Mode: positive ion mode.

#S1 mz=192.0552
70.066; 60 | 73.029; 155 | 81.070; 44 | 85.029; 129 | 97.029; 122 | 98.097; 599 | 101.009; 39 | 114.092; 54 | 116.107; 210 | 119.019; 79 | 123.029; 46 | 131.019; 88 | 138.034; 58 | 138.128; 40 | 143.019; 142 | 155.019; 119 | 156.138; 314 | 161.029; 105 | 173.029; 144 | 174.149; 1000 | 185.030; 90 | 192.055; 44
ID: Small ions: 114.092 C6H12NO+, 97.029 C5H5O2+, 85.029 C4H5O2+, 73.029 C3H5O2+, 70.066 C4H8N+. Formula: undetermined. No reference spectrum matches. It comes off at 74 s.

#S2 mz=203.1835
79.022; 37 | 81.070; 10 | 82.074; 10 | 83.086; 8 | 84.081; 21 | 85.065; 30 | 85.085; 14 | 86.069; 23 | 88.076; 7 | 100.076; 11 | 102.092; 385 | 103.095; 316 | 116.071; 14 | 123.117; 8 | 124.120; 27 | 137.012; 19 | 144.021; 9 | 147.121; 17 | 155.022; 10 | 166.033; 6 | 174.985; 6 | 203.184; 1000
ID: Formula: undetermined. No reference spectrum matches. It comes off at 78 s.

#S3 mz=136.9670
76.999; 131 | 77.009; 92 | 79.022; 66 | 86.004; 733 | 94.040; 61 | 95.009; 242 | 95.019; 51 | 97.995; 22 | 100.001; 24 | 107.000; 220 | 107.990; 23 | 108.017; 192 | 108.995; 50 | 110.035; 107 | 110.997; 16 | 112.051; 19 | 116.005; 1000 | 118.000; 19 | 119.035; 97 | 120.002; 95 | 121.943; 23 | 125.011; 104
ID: Formula: undetermined. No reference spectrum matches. It comes off at 83 s.

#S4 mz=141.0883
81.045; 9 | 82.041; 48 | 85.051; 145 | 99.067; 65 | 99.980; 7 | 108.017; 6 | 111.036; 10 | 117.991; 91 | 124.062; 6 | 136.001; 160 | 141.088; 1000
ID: Ion C4H9N6+, likely [M+H]+ of C4H8N6; structure open. It comes off at 86 s.
Structure candidates for C4H8N6 [M+H]+, most likely first: pyrimidine-2,4,5,6-tetramine, Nc1nc(N)c(N)c(N)n1 (0.20); 2-N-methyl-1,3,5-triazine-2,4,6-triamine, CNc1nc(N)nc(N)n1 (0.12); 6-imino-1-methyl-1,3,5-triazine-2,4-diamine, Cn1c(N)nc(N)nc1=N (0.06); not listed (0.62)
Fragment ions: 141.088 C4H9N6+ (precursor); 82.041 C3H4N3+ (CH5N3 lost)

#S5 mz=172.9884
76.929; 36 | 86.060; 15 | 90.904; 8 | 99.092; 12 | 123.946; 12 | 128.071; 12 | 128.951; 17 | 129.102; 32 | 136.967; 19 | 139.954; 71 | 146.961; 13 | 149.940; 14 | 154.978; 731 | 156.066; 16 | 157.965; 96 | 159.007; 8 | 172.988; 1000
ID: Reads as inorganic or metal-containing ion. It comes off at 90 s.

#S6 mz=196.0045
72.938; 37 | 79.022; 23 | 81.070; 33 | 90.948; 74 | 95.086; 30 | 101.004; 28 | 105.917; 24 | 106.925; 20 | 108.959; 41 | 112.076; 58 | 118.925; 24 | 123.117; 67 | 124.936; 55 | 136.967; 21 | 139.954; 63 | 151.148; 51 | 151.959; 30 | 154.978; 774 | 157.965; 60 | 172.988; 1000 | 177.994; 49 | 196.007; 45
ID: Reads as inorganic or metal-containing ion. It comes off at 92 s.

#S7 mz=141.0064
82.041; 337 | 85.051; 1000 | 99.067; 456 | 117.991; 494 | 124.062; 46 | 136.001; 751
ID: Formula: undetermined. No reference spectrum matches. It comes off at 94 s.

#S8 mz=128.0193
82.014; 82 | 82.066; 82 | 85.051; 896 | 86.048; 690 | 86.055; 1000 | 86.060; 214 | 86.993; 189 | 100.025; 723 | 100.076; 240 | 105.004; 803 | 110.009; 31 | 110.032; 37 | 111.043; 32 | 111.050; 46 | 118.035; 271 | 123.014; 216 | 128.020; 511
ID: Precursor loses CO to 100.025. Formula: undetermined. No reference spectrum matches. It comes off at 95 s.

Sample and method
Organism listed for the study: Streptomyces
Mass spectrometer: Q Exactive
Extract: methanol
Data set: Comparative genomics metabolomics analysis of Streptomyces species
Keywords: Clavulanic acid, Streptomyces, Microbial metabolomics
